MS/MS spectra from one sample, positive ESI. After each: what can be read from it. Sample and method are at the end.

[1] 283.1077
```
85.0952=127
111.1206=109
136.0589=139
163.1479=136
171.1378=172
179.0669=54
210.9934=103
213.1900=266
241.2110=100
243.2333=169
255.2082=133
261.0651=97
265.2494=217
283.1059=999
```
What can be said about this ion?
Ion formula probably C14H16N2NaO3+. This ion alone may not settle the call. Much of the strong signal is not assigned to this ion. tR 1.2 min.

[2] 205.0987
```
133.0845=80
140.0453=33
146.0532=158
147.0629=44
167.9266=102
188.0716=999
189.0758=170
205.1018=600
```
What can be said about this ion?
Neutral losses: NH3 to 188.0716. Candidate ion formulas, none certain: C11H13N2O2+, score 0.76; C8H17N2O2S+, score 0.10. If right, neutral C11H12N2O2, [M+H]+. tR 1.5 min.

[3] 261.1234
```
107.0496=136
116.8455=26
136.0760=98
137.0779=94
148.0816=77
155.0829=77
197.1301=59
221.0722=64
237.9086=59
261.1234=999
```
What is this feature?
Tentatively cyclo(tyrosyl-prolyl), O=C1NC(Cc2ccc(O)cc2)C(=O)N2CCCC12 or a related isomer (C14H16N2O3, [M+H]+). tR 1.5 min.

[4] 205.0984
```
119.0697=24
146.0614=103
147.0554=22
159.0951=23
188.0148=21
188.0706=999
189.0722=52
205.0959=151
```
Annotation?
Tentatively Tryptophan, NC(Cc1c[nH]c2ccccc12)C(=O)O or a related isomer (C11H12N2O2, [M+H]+). A better scan would help confirm this. tR 0.8 min.
Peak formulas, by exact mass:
m/z 188.0706 C11H10NO2+ (NH3 lost)
m/z 205.0959 C11H13N2O2+ (precursor)
Candidates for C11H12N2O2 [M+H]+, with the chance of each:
Tryptophan, NC(Cc1c[nH]c2ccccc12)C(=O)O 0.37
2-(1H-indol-3-ylmethylamino)acetic acid, O=C(O)CNCc1c[nH]c2ccccc12 0.08
not listed 0.55

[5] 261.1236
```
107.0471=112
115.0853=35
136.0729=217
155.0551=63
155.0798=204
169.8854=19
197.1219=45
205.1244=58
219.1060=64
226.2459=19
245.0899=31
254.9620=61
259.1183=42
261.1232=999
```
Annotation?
Ion formula probably C14H17N2O3+. tR 1.7 min.

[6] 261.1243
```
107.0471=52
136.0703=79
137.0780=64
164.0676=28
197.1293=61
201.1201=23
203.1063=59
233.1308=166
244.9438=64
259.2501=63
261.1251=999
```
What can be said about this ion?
The ion is C14H17N2O3+. A better scan would help confirm this. tR 1.5 min.

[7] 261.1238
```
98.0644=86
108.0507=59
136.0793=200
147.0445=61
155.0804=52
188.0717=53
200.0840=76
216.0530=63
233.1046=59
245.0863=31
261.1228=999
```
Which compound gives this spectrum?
The ion is C14H17N2O3+. A better scan would help confirm this. tR 1.6 min.

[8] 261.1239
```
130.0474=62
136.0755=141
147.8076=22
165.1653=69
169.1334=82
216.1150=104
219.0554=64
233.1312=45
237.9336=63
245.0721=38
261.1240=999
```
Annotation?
The ion is C14H17N2O3+. A better scan would help confirm this. tR 1.7 min.

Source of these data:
Organism or sample type: Staphylococcus aureus
Mass spectrometer: maXis
Sample metadata: clinical group: atopic dermatitis; extract: ethyl acetate/methanol 50/50, SPE Oasis HLB; material: bacterial isolate extract
Dataset: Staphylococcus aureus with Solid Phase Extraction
